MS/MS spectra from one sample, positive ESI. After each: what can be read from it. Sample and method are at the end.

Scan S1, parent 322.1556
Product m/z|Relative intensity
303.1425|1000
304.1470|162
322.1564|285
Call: Ion formula probably C19H20N3O2+. A better scan would help confirm this. It comes off at 124 s.

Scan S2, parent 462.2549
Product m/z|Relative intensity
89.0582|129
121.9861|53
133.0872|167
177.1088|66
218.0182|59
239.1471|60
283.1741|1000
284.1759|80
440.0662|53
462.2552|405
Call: Composition C18H40NO12+; not identified further. A better scan would help confirm this. It comes off at 124 s.

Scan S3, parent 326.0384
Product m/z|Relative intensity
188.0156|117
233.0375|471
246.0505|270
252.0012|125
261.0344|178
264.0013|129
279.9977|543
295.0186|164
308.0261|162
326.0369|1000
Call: Ion formula probably C11H12N5O3S2+. It comes off at 126 s.

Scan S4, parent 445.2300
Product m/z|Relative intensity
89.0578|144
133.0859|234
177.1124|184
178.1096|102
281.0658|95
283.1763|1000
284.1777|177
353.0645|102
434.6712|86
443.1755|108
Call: Mass differences fit C6H10O5 to 283.1763. It comes off at 126 s.

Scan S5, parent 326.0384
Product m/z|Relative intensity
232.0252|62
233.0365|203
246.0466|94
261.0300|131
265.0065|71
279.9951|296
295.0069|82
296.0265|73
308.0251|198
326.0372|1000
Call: Ion formula probably C11H12N5O3S2+. A better scan would help confirm this. It comes off at 128 s.

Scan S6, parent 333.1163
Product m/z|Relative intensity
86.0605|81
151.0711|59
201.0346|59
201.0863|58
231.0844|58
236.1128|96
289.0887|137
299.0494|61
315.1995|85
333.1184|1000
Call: Small ions: 86.0605 C4H8NO+. It comes off at 128 s.

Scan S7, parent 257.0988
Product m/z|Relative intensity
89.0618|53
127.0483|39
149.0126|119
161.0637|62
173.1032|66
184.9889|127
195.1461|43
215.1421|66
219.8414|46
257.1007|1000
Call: Small ions: 173.1032 C6H13N4O2+. It comes off at 131 s.

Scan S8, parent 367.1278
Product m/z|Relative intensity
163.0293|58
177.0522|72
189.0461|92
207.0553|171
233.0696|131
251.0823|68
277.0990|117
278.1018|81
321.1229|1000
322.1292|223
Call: Ion formula probably C20H19N2O5+. A better scan would help confirm this. It comes off at 132 s.
Annotated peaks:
- 207.0553 C13H7N2O+
- 251.0823 C15H11N2O2+
- 278.1018 C14H16NO5+ loss of C6H3N
- 321.1229 C19H17N2O3+ loss of CH2O2

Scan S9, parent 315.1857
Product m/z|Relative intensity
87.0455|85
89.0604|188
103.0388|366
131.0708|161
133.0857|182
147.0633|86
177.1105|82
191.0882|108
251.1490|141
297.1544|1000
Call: Likely magnesium adduct ion: MgC15H31O3S+. It comes off at 132 s.

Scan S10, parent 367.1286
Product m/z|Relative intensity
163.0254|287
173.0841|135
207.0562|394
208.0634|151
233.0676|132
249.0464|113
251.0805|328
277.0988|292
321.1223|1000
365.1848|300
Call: Ion formula probably C20H19N2O5+. It comes off at 133 s.

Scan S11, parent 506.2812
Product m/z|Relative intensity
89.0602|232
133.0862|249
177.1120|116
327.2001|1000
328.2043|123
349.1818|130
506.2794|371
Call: C20H44NO13+; most likely C20H40O13 as [M+NH4]+. No structure assigned. It comes off at 136 s.

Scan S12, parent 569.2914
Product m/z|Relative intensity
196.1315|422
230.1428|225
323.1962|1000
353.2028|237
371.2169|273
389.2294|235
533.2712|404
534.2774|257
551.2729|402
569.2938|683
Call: Mass differences fit 2 H2O to 533.2712, C6H12O6 to 389.2294. It comes off at 140 s.

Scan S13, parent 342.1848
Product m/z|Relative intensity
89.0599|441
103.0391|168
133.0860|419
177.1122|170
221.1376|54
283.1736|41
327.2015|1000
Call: Likely magnesium adduct ion: MgC18H28N3S+. It comes off at 143 s.

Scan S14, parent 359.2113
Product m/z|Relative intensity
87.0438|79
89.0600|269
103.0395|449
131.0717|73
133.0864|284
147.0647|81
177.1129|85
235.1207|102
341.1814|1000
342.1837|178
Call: Likely magnesium adduct ion: MgC17H35O4S+. It comes off at 144 s.

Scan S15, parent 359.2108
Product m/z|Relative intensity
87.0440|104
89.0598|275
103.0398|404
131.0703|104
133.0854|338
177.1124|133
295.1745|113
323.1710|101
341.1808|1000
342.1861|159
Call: Likely magnesium adduct ion: MgC17H35O4S+. It comes off at 144 s.

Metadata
Organism or sample type: Homo sapiens
MS platform: maXis impact HD
Preparation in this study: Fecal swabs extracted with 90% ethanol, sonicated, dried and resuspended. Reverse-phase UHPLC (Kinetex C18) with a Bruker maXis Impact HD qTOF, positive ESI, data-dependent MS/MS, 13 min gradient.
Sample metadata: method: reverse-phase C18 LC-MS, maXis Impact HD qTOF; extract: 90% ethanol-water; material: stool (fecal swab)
Data set: American Gut Phase 1 - Metabolomics
